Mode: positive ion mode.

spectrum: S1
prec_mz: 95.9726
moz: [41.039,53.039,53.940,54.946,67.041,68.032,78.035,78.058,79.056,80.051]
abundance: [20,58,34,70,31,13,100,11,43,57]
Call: Unknown.

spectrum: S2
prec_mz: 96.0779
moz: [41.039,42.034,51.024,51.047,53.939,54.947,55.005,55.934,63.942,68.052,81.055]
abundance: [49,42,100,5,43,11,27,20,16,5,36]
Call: No annotation.

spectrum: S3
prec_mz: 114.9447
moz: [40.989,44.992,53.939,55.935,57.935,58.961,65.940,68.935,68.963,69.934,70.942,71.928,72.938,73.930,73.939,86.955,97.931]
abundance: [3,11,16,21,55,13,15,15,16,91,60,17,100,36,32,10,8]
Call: Likely inorganic or metal-containing ion. Estimated probability 0.80.

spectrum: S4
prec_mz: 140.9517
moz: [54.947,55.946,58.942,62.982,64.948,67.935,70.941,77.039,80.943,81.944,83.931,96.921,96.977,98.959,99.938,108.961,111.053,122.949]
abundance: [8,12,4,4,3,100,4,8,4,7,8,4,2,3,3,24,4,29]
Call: Likely inorganic or metal-containing ion. Estimated probability 0.80.

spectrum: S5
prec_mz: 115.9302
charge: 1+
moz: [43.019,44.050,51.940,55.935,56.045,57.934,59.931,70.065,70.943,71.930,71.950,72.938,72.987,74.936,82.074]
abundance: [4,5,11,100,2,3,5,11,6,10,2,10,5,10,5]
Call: Likely inorganic or metal-containing ion. Estimated probability 0.80.

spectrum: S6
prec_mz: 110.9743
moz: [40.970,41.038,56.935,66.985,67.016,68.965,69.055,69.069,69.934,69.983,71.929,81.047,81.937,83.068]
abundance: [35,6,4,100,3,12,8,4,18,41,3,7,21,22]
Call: Losses from the precursor: CO2 to 66.985.

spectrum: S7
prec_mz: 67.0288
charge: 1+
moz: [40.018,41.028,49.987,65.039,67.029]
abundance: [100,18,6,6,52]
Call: Tentative composition C3H3N2+. Estimated probability 0.68.
Assigned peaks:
40.018 C2H2N+
67.029 precursor
Ranked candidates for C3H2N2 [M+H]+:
0.30 Malononitrile, N#CCC#N
0.70 not listed

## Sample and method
Source: Homo sapiens
MS platform: 6545 Q-TOF LC/MS
Title: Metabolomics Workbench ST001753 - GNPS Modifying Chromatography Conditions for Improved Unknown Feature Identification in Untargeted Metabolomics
Keywords: GNPS
